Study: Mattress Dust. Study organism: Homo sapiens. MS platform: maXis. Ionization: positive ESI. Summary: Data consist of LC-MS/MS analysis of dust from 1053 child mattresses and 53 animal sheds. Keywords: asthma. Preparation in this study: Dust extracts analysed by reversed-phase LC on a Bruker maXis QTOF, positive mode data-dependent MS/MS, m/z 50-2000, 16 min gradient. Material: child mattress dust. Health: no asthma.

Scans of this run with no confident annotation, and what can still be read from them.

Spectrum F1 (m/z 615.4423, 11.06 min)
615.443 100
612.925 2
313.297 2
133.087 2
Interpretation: Ion formula probably C32H64NaO9+. This ion alone may not settle the call.

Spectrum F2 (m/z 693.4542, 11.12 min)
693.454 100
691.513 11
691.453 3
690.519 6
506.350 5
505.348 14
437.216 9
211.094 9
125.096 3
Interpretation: Ion formula probably C37H66NaO10+.
Assigned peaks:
- 693.454: precursor
- 437.216: C21H34NaO8+
- 211.094: C9H16NaO4+
- 125.096: C8H13O+

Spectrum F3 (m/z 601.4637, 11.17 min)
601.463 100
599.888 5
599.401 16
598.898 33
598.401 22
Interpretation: Ion formula C32H66NaO8+; adduct and structure open. This ion alone may not settle the call.

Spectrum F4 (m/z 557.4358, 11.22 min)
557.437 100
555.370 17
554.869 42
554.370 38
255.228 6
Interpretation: Ion formula C30H62NaO7+; adduct and structure open. This ion alone may not settle the call.

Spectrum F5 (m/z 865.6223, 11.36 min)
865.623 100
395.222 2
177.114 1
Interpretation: Ion formula probably C44H90NaO14+. This ion alone may not settle the call.

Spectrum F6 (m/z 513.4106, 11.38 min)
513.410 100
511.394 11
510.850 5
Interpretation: Ion formula C28H58NaO6+; adduct and structure open. This ion alone may not settle the call.

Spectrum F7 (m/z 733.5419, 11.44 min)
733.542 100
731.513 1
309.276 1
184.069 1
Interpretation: Tentatively CCCCCCCCCCCCCCCCCCOCCOCCOCCOCCOCCOCCOCCOCCOCCOCCO or a related isomer (C38H78O11, [M+Na]+). This ion alone may not settle the call.

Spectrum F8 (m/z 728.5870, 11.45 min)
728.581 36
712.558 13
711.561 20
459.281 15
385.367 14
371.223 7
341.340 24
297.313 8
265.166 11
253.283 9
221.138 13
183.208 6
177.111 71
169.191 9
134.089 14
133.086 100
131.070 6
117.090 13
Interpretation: Ion C38H82NO11+, likely [M+NH4]+ of C38H78O11; structure open. A better scan would help confirm this.
Candidates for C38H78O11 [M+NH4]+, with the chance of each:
- CCCCCCCCCCCCCCCCCCOCCOCCOCCOCCOCCOCCOCCOCCOCCOCCO: 0.31
- other: 0.69
Assigned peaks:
- 728.581: precursor
- 712.558: C37H78NO11+ (loss of CH4)
- 711.561: C38H79O11+ (loss of NH3)
- 459.281: C20H43O11+
- 385.367: C24H49O3+
- 341.340: C22H45O2+
- 297.313: C20H41O+
- 265.166: C12H25O6+
- 183.208: C13H27+
- 131.070: C6H11O3+
- 117.090: C6H13O2+

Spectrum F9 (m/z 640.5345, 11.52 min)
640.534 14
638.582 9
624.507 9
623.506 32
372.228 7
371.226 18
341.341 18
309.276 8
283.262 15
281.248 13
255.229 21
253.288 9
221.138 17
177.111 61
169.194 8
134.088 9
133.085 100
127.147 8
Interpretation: Tentatively CCCCCCCCCCCCCCCCCCOCCOCCOCCOCCOCCOCCOCCOCCO or a related isomer (C34H70O9, [M+NH4]+).
Candidates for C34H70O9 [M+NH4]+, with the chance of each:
- CCCCCCCCCCCCCCCCCCOCCOCCOCCOCCOCCOCCOCCOCCO: 0.50
- other: 0.50
Assigned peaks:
- 640.534: precursor
- 623.506: C34H71O9+ (loss of NH3)
- 371.226: C16H35O9+
- 341.341: C22H45O2+
- 309.276: C20H37O2+
- 283.262: C18H35O2+
- 281.248: C18H33O2+
- 253.288: C18H37+
- 169.194: C12H25+
- 127.147: C9H19+

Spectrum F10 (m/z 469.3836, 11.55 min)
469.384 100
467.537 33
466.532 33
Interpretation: Ion formula probably C26H54NaO5+. This ion alone may not settle the call.

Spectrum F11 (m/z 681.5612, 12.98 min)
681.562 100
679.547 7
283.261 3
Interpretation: Likely inorganic or metal-containing ion. A better scan would help confirm this.

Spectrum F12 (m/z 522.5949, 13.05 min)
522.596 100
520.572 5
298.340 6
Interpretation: Ion formula C36H76N+; adduct and structure open. A better scan would help confirm this.

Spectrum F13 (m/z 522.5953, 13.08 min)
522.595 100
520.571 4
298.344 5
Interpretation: Ion formula C36H76N+; adduct and structure open. A better scan would help confirm this.
Assigned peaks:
- 522.595: precursor
- 298.344: C20H44N+

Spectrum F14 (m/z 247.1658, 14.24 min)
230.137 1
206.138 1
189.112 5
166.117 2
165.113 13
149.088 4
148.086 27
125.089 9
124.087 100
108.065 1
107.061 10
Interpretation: Ion formula probably C12H19N6+.
Assigned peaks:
- 189.112: C10H13N4+ (loss of C2H6N2)
- 165.113: C8H13N4+ (loss of C4H6N2)
- 148.086: C8H10N3+ (loss of C4H9N3)
- 124.087: C6H10N3+
- 107.061: C6H7N2+
